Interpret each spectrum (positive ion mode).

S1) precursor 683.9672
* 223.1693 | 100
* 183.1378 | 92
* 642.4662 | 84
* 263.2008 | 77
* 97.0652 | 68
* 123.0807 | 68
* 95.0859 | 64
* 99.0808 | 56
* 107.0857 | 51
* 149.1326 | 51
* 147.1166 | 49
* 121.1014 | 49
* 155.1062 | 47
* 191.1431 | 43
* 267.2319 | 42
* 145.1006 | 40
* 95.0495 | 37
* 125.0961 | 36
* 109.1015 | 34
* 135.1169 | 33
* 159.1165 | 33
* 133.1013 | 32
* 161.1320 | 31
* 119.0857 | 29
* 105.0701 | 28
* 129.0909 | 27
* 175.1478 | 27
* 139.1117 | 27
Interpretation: Low-mass fragments fit 149.1326 C11H17+, 135.1169 C10H15+, 133.1013 C10H13+, 123.0807 C8H11O+, 121.1014 C9H13+, 119.0857 C9H11+, 109.1015 C8H13+, 107.0857 C8H11+, 105.0701 C8H9+, 99.0808 C6H11O+, 97.0652 C6H9O+, 95.0859 C7H11+, 95.0495 C6H7O+. Formula: undetermined. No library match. It comes off at 15.1 min.

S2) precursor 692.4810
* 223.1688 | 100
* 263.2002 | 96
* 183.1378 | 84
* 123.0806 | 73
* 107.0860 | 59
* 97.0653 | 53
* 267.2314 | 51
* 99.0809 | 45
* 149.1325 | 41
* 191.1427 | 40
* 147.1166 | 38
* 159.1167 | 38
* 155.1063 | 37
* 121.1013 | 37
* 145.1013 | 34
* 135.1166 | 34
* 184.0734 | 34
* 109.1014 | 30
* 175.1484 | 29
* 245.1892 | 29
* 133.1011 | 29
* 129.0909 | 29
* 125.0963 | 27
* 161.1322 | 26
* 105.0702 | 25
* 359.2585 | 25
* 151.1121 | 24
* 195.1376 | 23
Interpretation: Low-mass fragments fit 151.1121 C10H15O+, 149.1325 C11H17+, 145.1013 C11H13+, 133.1011 C10H13+, 121.1013 C9H13+, 109.1014 C8H13+, 107.0860 C8H11+, 105.0702 C8H9+, 99.0809 C6H11O+, 97.0653 C6H9O+. Formula: undetermined. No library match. It comes off at 15.0 min.

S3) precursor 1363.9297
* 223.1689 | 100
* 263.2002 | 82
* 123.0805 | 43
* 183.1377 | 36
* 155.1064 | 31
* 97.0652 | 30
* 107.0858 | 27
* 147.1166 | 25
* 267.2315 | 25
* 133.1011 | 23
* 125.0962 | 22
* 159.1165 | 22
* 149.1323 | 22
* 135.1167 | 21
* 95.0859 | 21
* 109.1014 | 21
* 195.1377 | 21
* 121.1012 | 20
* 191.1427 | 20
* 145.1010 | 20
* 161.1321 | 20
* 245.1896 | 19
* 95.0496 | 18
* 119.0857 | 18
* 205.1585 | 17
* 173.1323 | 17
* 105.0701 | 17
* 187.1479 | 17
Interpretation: Low-mass fragments fit 135.1167 C10H15+, 133.1011 C10H13+, 121.1012 C9H13+, 119.0857 C9H11+, 109.1014 C8H13+, 107.0858 C8H11+, 105.0701 C8H9+, 97.0652 C6H9O+, 95.0859 C7H11+, 95.0496 C6H7O+. Formula: undetermined. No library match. It comes off at 15.0 min.

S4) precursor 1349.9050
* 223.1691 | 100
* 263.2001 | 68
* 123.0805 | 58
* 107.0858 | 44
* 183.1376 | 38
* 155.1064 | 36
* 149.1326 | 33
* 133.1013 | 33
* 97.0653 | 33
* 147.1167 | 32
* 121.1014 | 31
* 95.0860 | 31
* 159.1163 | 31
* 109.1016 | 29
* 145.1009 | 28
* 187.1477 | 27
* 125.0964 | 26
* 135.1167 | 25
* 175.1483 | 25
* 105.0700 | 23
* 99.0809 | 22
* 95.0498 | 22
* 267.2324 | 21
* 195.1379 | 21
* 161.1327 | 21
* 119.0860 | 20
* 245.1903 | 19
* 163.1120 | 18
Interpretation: Low-mass fragments fit 161.1327 C12H17+, 149.1326 C11H17+, 147.1167 C11H15+, 135.1167 C10H15+, 133.1013 C10H13+, 125.0964 C8H13O+, 121.1014 C9H13+, 119.0860 C9H11+, 109.1016 C8H13+, 107.0858 C8H11+, 105.0700 C8H9+, 99.0809 C6H11O+, 97.0653 C6H9O+, 95.0860 C7H11+, 95.0498 C6H7O+. Formula: undetermined. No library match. It comes off at 15.1 min.

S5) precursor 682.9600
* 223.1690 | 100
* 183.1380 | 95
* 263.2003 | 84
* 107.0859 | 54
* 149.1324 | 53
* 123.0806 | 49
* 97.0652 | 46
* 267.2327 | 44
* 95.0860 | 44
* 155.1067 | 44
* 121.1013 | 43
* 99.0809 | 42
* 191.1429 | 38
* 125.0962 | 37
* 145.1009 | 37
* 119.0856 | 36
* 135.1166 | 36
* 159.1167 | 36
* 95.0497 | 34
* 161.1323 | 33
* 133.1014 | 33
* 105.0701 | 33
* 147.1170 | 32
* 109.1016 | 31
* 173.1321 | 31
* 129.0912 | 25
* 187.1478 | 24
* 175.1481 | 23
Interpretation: Low-mass fragments fit 149.1324 C11H17+, 147.1170 C11H15+, 133.1014 C10H13+, 121.1013 C9H13+, 119.0856 C9H11+, 109.1016 C8H13+, 107.0859 C8H11+, 105.0701 C8H9+, 99.0809 C6H11O+, 97.0652 C6H9O+, 95.0860 C7H11+, 95.0497 C6H7O+. Formula: undetermined. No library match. It comes off at 15.1 min.

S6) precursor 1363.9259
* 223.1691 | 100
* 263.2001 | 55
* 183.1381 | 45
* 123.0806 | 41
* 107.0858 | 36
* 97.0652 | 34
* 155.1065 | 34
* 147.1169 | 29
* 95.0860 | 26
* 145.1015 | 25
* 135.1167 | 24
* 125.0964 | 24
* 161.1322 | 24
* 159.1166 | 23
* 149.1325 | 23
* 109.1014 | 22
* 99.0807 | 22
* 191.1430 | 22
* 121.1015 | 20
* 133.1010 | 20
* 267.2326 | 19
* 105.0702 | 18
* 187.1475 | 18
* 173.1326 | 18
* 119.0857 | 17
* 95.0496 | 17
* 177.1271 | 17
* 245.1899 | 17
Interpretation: Best ion formula, uncertain: C76H131O20+. It comes off at 15.1 min.
Peak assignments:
- 95.0496: C6H7O+
- 95.0860: C7H11+
- 97.0652: C6H9O+
- 99.0807: C6H11O+
- 105.0702: C8H9+
- 107.0858: C8H11+
- 109.1014: C8H13+
- 119.0857: C9H11+
- 121.1015: C9H13+
- 123.0806: C8H11O+
- 125.0964: C8H13O+
- 133.1010: C10H13+
- 135.1167: C10H15+
- 145.1015: C11H13+
- 147.1169: C11H15+
- 149.1325: C11H17+
- 155.1065: C9H15O2+
- 159.1166: C12H15+
- 161.1322: C12H17+
- 173.1326: C13H17+
- 183.1381: C11H19O2+
- 191.1430: C13H19O+
- 245.1899: C17H25O+
- 267.2326: C17H31O2+

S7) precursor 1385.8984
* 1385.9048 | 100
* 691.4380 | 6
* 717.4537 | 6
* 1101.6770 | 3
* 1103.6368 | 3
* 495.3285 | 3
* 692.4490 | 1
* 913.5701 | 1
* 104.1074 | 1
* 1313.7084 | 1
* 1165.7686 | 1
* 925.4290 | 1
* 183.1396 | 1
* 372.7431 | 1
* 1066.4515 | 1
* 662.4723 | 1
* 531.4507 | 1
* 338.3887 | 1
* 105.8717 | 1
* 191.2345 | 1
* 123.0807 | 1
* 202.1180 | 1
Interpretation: Best ion formula, uncertain: C76H130NaO20+. Another ion of the same compound would help confirm this. It comes off at 15.1 min.

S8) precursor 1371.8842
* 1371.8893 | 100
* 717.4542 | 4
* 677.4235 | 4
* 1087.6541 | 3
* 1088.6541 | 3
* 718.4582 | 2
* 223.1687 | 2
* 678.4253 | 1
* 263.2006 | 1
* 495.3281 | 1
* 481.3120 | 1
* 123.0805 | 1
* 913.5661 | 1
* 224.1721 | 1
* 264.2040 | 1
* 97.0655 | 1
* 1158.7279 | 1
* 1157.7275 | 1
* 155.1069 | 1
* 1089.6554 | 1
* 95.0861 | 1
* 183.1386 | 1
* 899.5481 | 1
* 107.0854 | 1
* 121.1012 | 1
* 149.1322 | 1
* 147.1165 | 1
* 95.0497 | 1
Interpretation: Low-mass fragments fit 121.1012 C9H13+, 107.0854 C8H11+, 97.0655 C6H9O+, 95.0861 C7H11+, 95.0497 C6H7O+. Formula: undetermined. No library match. It comes off at 15.0 min.

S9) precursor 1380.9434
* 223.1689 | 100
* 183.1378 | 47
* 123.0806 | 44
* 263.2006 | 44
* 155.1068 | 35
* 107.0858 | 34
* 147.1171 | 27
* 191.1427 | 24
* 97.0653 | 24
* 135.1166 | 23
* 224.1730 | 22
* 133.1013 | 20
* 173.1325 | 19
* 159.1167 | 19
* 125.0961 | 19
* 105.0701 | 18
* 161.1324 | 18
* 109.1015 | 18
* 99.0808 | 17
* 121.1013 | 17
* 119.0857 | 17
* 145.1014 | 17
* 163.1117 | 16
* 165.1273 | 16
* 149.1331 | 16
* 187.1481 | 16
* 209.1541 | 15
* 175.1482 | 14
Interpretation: Best ion formula, uncertain: C76H134NO20+. It comes off at 15.1 min.
Peak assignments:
- 97.0653: C6H9O+
- 99.0808: C6H11O+
- 105.0701: C8H9+
- 107.0858: C8H11+
- 109.1015: C8H13+
- 119.0857: C9H11+
- 121.1013: C9H13+
- 123.0806: C8H11O+
- 125.0961: C8H13O+
- 133.1013: C10H13+
- 135.1166: C10H15+
- 145.1014: C11H13+
- 147.1171: C11H15+
- 149.1331: C11H17+
- 155.1068: C9H15O2+
- 159.1167: C12H15+
- 161.1324: C12H17+
- 163.1117: C11H15O+
- 165.1273: C11H17O+
- 173.1325: C13H17+
- 175.1482: C13H19+
- 183.1378: C11H19O2+
- 187.1481: C14H19+
- 209.1541: C13H21O2+
- 263.2006: C17H27O2+

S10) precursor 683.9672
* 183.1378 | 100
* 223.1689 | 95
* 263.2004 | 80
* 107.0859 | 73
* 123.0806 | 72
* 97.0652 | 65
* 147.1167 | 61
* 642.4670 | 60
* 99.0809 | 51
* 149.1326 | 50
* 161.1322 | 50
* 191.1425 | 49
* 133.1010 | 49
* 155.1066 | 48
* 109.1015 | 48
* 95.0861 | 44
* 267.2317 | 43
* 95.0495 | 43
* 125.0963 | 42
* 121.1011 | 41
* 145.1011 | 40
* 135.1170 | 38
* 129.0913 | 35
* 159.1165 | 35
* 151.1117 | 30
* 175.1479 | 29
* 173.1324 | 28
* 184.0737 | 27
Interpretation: Low-mass fragments fit 149.1326 C11H17+, 147.1167 C11H15+, 145.1011 C11H13+, 135.1170 C10H15+, 133.1010 C10H13+, 129.0913 C7H13O2+, 121.1011 C9H13+, 109.1015 C8H13+, 107.0859 C8H11+, 99.0809 C6H11O+, 97.0652 C6H9O+, 95.0861 C7H11+, 95.0495 C6H7O+. Formula: undetermined. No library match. It comes off at 15.1 min.

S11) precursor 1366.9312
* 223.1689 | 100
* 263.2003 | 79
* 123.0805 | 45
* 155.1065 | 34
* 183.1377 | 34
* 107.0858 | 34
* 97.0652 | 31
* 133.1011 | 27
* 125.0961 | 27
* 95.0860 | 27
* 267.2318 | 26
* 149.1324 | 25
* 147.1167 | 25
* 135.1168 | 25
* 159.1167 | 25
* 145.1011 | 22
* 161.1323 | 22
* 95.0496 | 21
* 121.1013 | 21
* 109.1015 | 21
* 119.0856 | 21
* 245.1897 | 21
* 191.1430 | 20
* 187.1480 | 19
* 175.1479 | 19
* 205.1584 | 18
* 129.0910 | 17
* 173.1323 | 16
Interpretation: Low-mass fragments fit 159.1167 C12H15+, 149.1324 C11H17+, 147.1167 C11H15+, 145.1011 C11H13+, 135.1168 C10H15+, 133.1011 C10H13+, 121.1013 C9H13+, 119.0856 C9H11+, 109.1015 C8H13+, 107.0858 C8H11+, 97.0652 C6H9O+, 95.0860 C7H11+, 95.0496 C6H7O+. Formula: undetermined. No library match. It comes off at 15.0 min.

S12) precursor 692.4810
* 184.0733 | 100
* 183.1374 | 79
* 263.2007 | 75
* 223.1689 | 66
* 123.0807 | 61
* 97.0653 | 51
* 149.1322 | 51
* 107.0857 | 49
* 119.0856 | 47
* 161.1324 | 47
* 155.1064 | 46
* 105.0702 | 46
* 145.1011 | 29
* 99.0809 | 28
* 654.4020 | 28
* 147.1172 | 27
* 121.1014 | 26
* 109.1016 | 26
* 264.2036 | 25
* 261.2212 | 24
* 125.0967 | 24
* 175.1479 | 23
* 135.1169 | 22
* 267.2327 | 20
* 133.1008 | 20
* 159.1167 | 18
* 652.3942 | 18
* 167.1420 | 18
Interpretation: Low-mass fragments fit 161.1324 C12H17+, 147.1172 C11H15+, 145.1011 C11H13+, 135.1169 C10H15+, 125.0967 C8H13O+, 123.0807 C8H11O+, 121.1014 C9H13+, 119.0856 C9H11+, 109.1016 C8H13+, 107.0857 C8H11+, 105.0702 C8H9+, 99.0809 C6H11O+, 97.0653 C6H9O+. Formula: undetermined. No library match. It comes off at 15.0 min.

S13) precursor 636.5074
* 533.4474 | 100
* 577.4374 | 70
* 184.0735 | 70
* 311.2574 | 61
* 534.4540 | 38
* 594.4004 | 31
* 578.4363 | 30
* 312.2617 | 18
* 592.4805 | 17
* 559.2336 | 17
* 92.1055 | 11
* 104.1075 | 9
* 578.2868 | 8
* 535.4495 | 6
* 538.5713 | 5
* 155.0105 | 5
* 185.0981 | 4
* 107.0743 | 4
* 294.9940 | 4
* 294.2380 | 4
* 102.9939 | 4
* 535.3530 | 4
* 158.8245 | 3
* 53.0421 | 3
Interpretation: Mass differences fit C3H9N to 577.4374. Low-mass fragments fit 104.1075 C5H14NO+. Formula: undetermined. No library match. It comes off at 15.1 min.

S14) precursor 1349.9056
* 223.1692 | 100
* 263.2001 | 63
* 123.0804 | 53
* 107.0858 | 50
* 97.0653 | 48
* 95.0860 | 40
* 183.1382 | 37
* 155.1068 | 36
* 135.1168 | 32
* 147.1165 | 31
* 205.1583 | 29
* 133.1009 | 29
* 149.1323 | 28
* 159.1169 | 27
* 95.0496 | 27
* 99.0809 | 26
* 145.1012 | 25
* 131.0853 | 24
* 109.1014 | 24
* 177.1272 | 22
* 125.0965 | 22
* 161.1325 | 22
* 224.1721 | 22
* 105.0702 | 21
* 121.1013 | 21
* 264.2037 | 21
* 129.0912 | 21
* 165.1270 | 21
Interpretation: Low-mass fragments fit 161.1325 C12H17+, 159.1169 C12H15+, 145.1012 C11H13+, 135.1168 C10H15+, 125.0965 C8H13O+, 121.1013 C9H13+, 109.1014 C8H13+, 107.0858 C8H11+, 105.0702 C8H9+, 99.0809 C6H11O+, 97.0653 C6H9O+, 95.0860 C7H11+, 95.0496 C6H7O+. Formula: undetermined. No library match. It comes off at 15.1 min.

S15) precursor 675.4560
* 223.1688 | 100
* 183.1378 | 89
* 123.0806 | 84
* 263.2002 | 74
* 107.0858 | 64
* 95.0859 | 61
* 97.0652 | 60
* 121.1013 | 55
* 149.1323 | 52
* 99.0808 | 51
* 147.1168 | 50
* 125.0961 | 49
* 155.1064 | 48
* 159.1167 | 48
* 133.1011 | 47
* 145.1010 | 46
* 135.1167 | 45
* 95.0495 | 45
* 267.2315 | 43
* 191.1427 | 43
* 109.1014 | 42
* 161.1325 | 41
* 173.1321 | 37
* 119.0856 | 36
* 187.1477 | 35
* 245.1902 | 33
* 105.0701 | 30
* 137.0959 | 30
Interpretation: Low-mass fragments fit 161.1325 C12H17+, 147.1168 C11H15+, 135.1167 C10H15+, 133.1011 C10H13+, 121.1013 C9H13+, 119.0856 C9H11+, 109.1014 C8H13+, 107.0858 C8H11+, 105.0701 C8H9+, 99.0808 C6H11O+, 97.0652 C6H9O+, 95.0859 C7H11+, 95.0495 C6H7O+. Formula: undetermined. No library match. It comes off at 15.1 min.

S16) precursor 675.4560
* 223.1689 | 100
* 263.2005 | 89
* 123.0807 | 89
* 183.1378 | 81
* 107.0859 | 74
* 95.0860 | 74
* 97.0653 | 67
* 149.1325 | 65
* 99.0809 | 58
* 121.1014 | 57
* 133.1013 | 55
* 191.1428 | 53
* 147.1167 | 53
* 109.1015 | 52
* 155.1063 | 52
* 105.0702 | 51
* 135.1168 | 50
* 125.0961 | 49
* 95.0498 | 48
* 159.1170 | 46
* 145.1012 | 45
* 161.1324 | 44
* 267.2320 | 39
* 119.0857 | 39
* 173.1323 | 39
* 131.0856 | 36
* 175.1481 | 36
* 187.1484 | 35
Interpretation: Low-mass fragments fit 159.1170 C12H15+, 149.1325 C11H17+, 147.1167 C11H15+, 145.1012 C11H13+, 135.1168 C10H15+, 133.1013 C10H13+, 131.0856 C10H11+, 121.1014 C9H13+, 119.0857 C9H11+, 109.1015 C8H13+, 107.0859 C8H11+, 105.0702 C8H9+, 99.0809 C6H11O+, 97.0653 C6H9O+, 95.0860 C7H11+, 95.0498 C6H7O+. Formula: undetermined. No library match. It comes off at 15.0 min.

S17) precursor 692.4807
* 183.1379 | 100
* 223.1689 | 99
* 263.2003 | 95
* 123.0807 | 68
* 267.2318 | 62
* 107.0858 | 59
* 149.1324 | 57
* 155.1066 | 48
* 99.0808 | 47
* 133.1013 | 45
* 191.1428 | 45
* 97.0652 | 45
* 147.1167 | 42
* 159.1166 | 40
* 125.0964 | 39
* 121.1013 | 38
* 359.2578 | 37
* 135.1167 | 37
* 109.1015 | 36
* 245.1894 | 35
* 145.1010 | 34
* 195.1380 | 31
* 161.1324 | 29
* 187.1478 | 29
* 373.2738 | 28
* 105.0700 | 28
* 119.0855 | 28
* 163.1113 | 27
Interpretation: Low-mass fragments fit 161.1324 C12H17+, 149.1324 C11H17+, 147.1167 C11H15+, 135.1167 C10H15+, 133.1013 C10H13+, 125.0964 C8H13O+, 123.0807 C8H11O+, 121.1013 C9H13+, 119.0855 C9H11+, 109.1015 C8H13+, 107.0858 C8H11+, 105.0700 C8H9+, 99.0808 C6H11O+, 97.0652 C6H9O+. Formula: undetermined. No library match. It comes off at 15.1 min.

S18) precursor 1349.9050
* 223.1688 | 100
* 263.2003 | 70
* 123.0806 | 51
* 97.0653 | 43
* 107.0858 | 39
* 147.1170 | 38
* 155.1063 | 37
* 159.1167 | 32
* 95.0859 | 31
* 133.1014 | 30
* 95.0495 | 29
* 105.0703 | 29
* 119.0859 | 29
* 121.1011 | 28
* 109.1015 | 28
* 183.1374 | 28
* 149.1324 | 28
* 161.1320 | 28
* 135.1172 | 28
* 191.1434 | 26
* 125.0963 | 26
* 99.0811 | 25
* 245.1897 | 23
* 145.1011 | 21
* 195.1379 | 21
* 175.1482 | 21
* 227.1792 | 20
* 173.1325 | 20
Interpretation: Low-mass fragments fit 173.1325 C13H17+, 149.1324 C11H17+, 147.1170 C11H15+, 145.1011 C11H13+, 135.1172 C10H15+, 133.1014 C10H13+, 121.1011 C9H13+, 119.0859 C9H11+, 109.1015 C8H13+, 107.0858 C8H11+, 105.0703 C8H9+, 99.0811 C6H11O+, 97.0653 C6H9O+, 95.0859 C7H11+, 95.0495 C6H7O+. Formula: undetermined. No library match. It comes off at 15.0 min.

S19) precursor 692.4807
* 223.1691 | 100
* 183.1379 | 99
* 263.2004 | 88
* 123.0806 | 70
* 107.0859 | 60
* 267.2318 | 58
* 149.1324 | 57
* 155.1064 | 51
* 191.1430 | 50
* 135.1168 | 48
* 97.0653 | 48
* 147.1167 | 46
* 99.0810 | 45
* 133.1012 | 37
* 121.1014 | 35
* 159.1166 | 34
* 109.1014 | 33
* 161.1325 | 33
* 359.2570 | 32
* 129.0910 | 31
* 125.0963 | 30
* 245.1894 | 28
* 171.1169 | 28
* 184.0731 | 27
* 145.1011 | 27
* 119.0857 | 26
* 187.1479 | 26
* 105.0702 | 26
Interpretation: Low-mass fragments fit 171.1169 C13H15+, 161.1325 C12H17+, 149.1324 C11H17+, 145.1011 C11H13+, 135.1168 C10H15+, 133.1012 C10H13+, 121.1014 C9H13+, 119.0857 C9H11+, 109.1014 C8H13+, 107.0859 C8H11+, 105.0702 C8H9+, 99.0810 C6H11O+, 97.0653 C6H9O+. Formula: undetermined. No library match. It comes off at 15.1 min.

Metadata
Organism: Theonella swinhoei
Instrument: Q Exactive
Study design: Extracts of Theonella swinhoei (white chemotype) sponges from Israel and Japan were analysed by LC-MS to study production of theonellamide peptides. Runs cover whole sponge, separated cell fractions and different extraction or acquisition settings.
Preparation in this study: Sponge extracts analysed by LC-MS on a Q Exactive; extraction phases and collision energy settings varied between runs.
Material: sponge tissue
Dataset: Theonella swinhoei (white chemotype)
